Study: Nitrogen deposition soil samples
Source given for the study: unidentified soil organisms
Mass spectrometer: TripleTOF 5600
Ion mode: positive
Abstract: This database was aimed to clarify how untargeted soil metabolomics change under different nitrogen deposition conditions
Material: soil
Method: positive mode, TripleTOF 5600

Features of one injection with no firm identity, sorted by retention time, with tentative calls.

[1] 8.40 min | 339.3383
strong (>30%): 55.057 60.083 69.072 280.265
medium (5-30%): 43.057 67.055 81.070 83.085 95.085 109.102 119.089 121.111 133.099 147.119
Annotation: Tentative composition C21H43N2O+. Much of the strong signal is not assigned to this ion.

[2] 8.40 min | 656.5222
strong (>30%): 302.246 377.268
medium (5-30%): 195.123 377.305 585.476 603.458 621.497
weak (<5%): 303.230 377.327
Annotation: Ranked ion formulas (unconfirmed): C36H70N3O7+ 0.31.

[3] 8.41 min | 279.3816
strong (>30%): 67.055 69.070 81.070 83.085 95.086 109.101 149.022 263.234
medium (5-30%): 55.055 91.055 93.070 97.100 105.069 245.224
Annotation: By mass alone: 69.070 C5H9+, 67.055 C5H7+, 55.055 C4H7+.

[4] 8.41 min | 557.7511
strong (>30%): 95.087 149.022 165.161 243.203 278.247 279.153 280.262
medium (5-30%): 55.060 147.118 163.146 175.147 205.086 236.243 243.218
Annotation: By mass alone: 147.118 C11H15+, 95.087 C7H11+.

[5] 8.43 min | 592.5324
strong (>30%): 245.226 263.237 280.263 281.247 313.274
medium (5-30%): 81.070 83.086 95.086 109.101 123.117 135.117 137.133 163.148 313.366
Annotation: Ranked ion formulas (unconfirmed): C37H70NO4+ 0.50. By mass alone: 123.117 C9H15+, 109.101 C8H13+, 95.086 C7H11+, 83.086 C6H11+, 81.070 C6H9+.

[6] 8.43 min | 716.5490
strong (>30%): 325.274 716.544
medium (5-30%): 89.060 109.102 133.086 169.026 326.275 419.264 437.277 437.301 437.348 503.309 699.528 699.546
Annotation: Losses from the precursor: NH3 to 699.528. By mass alone: 109.102 C8H13+, 89.060 C4H9O2+.

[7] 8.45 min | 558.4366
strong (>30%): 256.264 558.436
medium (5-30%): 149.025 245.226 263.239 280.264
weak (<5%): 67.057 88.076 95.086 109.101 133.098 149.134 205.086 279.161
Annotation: Ranked ion formulas (unconfirmed): C31H60NO7+ 0.61. If C31H60NO7+: fragments: 280.264 C18H34NO+, 279.161 C16H23O4+, 263.239 C18H31O+, 256.264 C16H34NO+, 245.226 C18H29+, 205.086 C12H13O3+, 149.025 C8H5O3+, 109.101 C8H13+, 88.076 C4H10NO+.

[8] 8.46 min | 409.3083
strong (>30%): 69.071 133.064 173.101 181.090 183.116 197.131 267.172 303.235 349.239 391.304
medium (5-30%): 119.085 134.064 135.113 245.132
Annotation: By mass alone: 69.071 C5H9+.

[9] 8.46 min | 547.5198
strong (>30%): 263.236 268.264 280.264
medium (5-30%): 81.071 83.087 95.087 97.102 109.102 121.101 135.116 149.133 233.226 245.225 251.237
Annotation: Ranked ion formulas (unconfirmed): C35H67N2O2+ 0.59. If C35H67N2O2+: assigned ions: 280.264 C18H34NO+, 268.264 C17H34NO+, 263.236 C18H31O+, 251.237 C17H31O+, 245.225 C18H29+, 233.226 C17H29+, 149.133 C11H17+, 135.116 C10H15+, 121.101 C9H13+, 109.102 C8H13+, 97.102 C7H13+, 95.087 C7H11+, 83.087 C6H11+, 81.071 C6H9+.

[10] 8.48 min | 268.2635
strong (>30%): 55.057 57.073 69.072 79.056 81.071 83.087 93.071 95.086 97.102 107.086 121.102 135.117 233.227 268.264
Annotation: Ion formula C17H34NO+; adduct and structure open. Likely class: Fatty Acyls.
Peak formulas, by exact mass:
81.071 = C6H9+ (loss of C11H25NO)
83.087 = C6H11+ (loss of C11H23NO)
93.071 = C7H9+ (loss of C10H25NO)
95.086 = C7H11+ (loss of C10H23NO)
97.102 = C7H13+ (loss of C10H21NO)
107.086 = C8H11+ (loss of C9H23NO)
121.102 = C9H13+ (loss of C8H21NO)
135.117 = C10H15+ (loss of C7H19NO)
233.227 = C17H29+ (loss of H2O + NH3)
268.264 = C17H34NO+ (precursor)

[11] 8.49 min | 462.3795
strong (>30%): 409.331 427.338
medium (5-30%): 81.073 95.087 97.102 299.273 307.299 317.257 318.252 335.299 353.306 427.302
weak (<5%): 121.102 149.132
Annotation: Tentative composition C25H52NO6+. This ion alone may not settle the call.

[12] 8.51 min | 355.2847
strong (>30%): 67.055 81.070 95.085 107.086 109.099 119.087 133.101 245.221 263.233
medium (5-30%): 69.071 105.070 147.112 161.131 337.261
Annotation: Ion formula C21H39O4+; adduct and structure open.
Peak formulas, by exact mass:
67.055 = C5H7+
69.071 = C5H9+
81.070 = C6H9+
95.085 = C7H11+
105.070 = C8H9+
107.086 = C8H11+
119.087 = C9H11+
133.101 = C10H13+

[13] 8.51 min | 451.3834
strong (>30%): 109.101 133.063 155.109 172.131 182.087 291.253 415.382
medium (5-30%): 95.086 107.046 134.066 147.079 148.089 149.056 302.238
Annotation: By mass alone: 109.101 C8H13+, 95.086 C7H11+.

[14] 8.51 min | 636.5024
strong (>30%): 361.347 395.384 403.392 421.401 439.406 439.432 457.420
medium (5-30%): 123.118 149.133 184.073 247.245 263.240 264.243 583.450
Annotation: Ion formula C34H70NO9+; adduct and structure open.

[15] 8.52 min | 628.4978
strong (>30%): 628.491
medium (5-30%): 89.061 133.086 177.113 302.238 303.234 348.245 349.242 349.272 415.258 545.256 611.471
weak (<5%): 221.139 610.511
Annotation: Losses from the precursor: NH3 to 611.471. By mass alone: 89.061 C4H9O2+.

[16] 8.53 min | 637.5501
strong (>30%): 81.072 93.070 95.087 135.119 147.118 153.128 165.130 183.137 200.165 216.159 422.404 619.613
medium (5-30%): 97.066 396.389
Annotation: Tentative composition C38H73N2O5+. A better scan would help confirm this.
Peak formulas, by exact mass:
93.070 = C7H9+
97.066 = C6H9O+
147.118 = C11H15+
153.128 = C10H17O+
183.137 = C11H19O2+
200.165 = C11H22NO2+
216.159 = C11H22NO3+
422.404 = C27H52NO2+

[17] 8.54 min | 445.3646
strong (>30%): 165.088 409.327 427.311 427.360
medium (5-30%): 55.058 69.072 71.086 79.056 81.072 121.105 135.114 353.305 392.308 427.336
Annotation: Tentative composition C29H49O3+. This spectrum alone may not be enough to confirm it.

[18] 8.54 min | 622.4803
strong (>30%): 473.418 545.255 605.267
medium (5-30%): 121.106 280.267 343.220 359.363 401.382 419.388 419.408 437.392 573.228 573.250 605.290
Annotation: Not annotated.

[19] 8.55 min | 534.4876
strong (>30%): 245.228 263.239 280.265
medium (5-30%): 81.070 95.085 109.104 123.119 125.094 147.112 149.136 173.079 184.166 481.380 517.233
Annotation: Tentative composition C34H64NO3+.
Peak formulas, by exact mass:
81.070 = C6H9+
95.085 = C7H11+
245.228 = C18H29+
263.239 = C18H31O+
280.265 = C18H34NO+

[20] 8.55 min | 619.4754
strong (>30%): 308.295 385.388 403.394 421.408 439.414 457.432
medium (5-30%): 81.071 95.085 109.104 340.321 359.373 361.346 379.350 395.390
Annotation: Ion formula C34H67O9+; adduct and structure open. A better scan would help confirm this.

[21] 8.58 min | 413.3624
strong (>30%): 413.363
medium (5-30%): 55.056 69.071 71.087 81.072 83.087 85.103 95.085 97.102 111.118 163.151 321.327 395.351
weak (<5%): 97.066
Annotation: Tentative composition C25H49O4+.
Peak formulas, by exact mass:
69.071 = C5H9+
71.087 = C5H11+
83.087 = C6H11+
85.103 = C6H13+
95.085 = C7H11+
97.066 = C6H9O+
97.102 = C7H13+
111.118 = C8H15+
395.351 = C25H47O3+ (loss of H2O)
413.363 = C25H49O4+ (precursor)

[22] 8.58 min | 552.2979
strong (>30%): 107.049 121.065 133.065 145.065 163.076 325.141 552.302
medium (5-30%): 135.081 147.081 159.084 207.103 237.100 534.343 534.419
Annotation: Tentative composition C32H42NO7+.
Peak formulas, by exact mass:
107.049 = C7H7O+
121.065 = C8H9O+
133.065 = C9H9O+
135.081 = C9H11O+
145.065 = C10H9O+
147.081 = C10H11O+
163.076 = C10H11O2+
207.103 = C12H15O3+
552.302 = C32H42NO7+ (precursor)

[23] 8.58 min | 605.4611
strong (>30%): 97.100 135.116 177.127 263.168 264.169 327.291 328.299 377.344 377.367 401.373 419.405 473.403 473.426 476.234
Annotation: No confident match or formula.

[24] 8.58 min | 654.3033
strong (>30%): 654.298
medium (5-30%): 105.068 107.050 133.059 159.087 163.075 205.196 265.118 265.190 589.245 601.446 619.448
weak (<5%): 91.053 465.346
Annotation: Tentative composition C37H41N4O7+. What was isolated is the M+1 isotope of that ion.

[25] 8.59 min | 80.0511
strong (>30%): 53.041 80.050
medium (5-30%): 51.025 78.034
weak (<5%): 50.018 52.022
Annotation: Ion formula C5H6N+; adduct and structure open.

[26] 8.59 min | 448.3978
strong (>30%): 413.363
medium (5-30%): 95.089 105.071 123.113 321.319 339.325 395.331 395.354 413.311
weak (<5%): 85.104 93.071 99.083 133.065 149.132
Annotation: A weak lead: MG 22:0;O, C25H50O5, [M+NH4]+.
Peak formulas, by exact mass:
105.071 = C8H9+
149.132 = C11H17+
321.319 = C22H41O+ (loss of C3H13NO4)
339.325 = C22H43O2+ (loss of C3H11NO3)
395.354 = C25H47O3+ (loss of 2 H2O + NH3)
413.363 = C25H49O4+ (loss of H2O + NH3)

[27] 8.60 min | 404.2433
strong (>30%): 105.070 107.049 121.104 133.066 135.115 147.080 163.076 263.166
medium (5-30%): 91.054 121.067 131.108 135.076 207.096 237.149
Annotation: Ion C23H34NO5+, likely [M+H]+ of C23H33NO5; structure open.
Peak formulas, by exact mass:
91.054 = C7H7+
105.070 = C8H9+
107.049 = C7H7O+
131.108 = C7H15O2+
133.066 = C9H9O+
147.080 = C10H11O+
163.076 = C10H11O2+
237.149 = C14H21O3+ (loss of C9H13NO2)
263.166 = C16H23O3+ (loss of C7H11NO2)

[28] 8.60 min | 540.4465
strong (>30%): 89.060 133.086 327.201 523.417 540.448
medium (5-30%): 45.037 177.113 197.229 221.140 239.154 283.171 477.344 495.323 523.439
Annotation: Ion C28H62NO8+, likely [M+NH4]+ of C28H58O8; structure open.
Ranked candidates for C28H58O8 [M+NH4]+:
CCCCCCCCCCCCCCOCCOCCOCCOCCOCCOCCOCCO (0.26)
CCCCCCCCCCCCC(C)OCCOCCOCCOCCOCCOCCOCCO (in silico) (0.06)
other (0.68)
Peak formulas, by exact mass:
197.229 = C14H29+
327.201 = C14H31O8+
523.417 = C28H59O8+ (loss of NH3)
540.448 = C28H62NO8+ (precursor)

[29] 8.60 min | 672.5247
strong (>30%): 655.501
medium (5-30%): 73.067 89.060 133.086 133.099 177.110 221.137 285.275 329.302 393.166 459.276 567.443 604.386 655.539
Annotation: Ion C34H74NO11+, likely [M+NH4]+ of C34H70O11; structure open. A better scan would help confirm this.
Ranked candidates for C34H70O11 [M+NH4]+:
CCCCCCCCCCCCCCOCCOCCOCCOCCOCCOCCOCCOCCOCCOCCO (0.23)
other (0.77)
Peak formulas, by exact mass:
89.060 = C4H9O2+
133.086 = C6H13O3+
221.137 = C10H21O5+
567.443 = C30H63O9+ (loss of C4H11NO2)
655.501 = C34H71O11+ (loss of NH3)
